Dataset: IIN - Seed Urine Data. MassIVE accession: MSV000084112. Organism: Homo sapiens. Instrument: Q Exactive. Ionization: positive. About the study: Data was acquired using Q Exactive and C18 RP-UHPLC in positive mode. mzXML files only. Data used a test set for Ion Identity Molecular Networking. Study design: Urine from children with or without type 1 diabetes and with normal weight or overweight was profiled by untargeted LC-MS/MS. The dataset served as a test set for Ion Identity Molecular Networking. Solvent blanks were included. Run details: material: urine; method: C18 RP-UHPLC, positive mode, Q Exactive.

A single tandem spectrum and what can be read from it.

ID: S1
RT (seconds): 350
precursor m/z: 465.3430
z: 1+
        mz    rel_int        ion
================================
   156.077        100 C6H10N3O2+
   110.071         87  C5H8N3+
   465.344         25 C25H45N4O4+ precursor
   274.148          7
   114.078          7
   448.160          6
   359.399          6
   273.068          6
//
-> Ion C25H45N4O4+, likely [M+H]+ of C25H44N4O4; structure open.
Candidates for C25H44N4O4 [M+H]+, with the chance of each: CCCCCCCCCCCCCCCC(=O)NCCC(=O)NC(Cc1cnc[nH]1)C(=O)O (20%) | CCCCCCCCCCCCCC(=O)NC(C(=O)NC(Cc1cnc[nH]1)C(=O)O)C(C)C (in silico) (4%) | something else (76%)
